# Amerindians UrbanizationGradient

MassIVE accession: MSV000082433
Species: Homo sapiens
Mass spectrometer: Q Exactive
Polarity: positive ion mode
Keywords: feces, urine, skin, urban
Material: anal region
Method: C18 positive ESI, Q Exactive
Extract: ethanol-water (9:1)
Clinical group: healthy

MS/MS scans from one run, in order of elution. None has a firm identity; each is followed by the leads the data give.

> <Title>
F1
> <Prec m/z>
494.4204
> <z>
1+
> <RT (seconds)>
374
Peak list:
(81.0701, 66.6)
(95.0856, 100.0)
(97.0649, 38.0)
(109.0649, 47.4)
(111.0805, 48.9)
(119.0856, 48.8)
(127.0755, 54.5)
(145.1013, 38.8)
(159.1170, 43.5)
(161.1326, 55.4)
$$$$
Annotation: Best ion formula, uncertain: C30H56NO4+.
Peak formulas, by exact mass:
  81.0701 C6H9+
  95.0856 C7H11+
  97.0649 C6H9O+
  109.0649 C7H9O+
  111.0805 C7H11O+
  119.0856 C9H11+
  127.0755 C7H11O2+
  145.1013 C11H13+
  159.1170 C12H15+
  161.1326 C12H17+

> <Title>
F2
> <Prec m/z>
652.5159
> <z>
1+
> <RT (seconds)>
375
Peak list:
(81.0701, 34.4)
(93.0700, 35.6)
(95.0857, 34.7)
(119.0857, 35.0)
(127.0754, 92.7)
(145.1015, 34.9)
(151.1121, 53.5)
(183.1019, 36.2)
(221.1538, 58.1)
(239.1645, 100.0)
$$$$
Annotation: Best ion formula, uncertain: C38H70NO7+. This scan alone may not settle the call.
Peak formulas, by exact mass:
  81.0701 C6H9+
  93.0700 C7H9+
  95.0857 C7H11+
  119.0857 C9H11+
  127.0754 C7H11O2+
  145.1015 C11H13+
  151.1121 C10H15O+
  183.1019 C10H15O3+
  221.1538 C14H21O2+
  239.1645 C14H23O3+

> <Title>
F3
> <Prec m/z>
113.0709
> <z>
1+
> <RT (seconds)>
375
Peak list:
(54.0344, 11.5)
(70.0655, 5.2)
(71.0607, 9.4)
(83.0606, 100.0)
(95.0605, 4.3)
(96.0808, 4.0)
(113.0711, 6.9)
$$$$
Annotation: C5H9N2O+; most likely C5H8N2O as [M+H]+. No structure assigned.
Peak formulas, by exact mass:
  54.0344 C3H4N+ (C2H5NO lost)
  70.0655 C4H8N+ (HNCO lost)
  71.0607 C3H7N2+ (C2H2O lost)
  83.0606 C4H7N2+ (CH2O lost)
  95.0605 C5H7N2+ (H2O lost)
  113.0711 precursor

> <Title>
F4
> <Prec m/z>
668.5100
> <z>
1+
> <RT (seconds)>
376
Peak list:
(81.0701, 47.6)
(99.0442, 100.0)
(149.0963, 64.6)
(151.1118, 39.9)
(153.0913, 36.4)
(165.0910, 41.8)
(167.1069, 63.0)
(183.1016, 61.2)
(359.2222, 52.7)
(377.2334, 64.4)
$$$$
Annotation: C38H70NO8+; most likely C38H66O8 as [M+NH4]+. No structure assigned.
Peak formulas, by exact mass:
  81.0701 C6H9+
  99.0442 C5H7O2+
  149.0963 C10H13O+
  151.1118 C10H15O+
  153.0913 C9H13O2+
  165.0910 C10H13O2+
  167.1069 C10H15O2+
  183.1016 C10H15O3+
  359.2222 C22H31O4+

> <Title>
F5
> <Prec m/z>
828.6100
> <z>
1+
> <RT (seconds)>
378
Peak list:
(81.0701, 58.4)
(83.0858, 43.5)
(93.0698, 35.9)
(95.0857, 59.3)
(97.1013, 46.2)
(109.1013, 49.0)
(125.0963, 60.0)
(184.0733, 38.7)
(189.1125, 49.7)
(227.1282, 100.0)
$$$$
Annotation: Best ion formula, uncertain: C46H87NO9P+. This ion alone may not settle the call.
Peak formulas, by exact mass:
  81.0701 C6H9+
  83.0858 C6H11+
  93.0698 C7H9+
  95.0857 C7H11+
  97.1013 C7H13+
  109.1013 C8H13+
  184.0733 C5H15NO4P+
  189.1125 C9H17O4+
  227.1282 C12H19O4+

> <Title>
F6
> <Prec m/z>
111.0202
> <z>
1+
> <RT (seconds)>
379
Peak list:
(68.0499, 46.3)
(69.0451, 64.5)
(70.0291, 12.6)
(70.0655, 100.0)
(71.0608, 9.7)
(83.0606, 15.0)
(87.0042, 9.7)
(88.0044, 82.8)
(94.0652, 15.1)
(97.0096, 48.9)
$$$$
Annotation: No confident formula. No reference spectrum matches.

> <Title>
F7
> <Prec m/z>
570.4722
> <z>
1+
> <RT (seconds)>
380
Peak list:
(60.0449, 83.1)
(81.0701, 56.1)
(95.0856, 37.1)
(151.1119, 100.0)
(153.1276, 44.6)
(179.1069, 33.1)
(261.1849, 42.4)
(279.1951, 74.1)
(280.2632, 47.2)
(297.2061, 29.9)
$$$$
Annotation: Best ion formula, uncertain: C33H64NO6+.
Peak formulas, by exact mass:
  81.0701 C6H9+
  95.0856 C7H11+
  151.1119 C10H15O+
  153.1276 C10H17O+
  179.1069 C11H15O2+
  261.1849 C17H25O2+
  279.1951 C17H27O3+
  280.2632 C18H34NO+
  297.2061 C17H29O4+

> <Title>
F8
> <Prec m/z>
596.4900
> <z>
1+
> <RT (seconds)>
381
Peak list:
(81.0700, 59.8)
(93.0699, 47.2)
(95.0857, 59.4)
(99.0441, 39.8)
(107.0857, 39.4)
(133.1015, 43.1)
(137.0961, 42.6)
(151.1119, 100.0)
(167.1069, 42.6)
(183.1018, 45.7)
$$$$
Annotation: C35H66NO6+; most likely C35H62O6 as [M+NH4]+. No structure assigned. This scan alone may not settle the call.
Peak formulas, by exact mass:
  81.0700 C6H9+
  93.0699 C7H9+
  95.0857 C7H11+
  99.0441 C5H7O2+
  107.0857 C8H11+
  137.0961 C9H13O+
  151.1119 C10H15O+
  167.1069 C10H15O2+
  183.1018 C10H15O3+
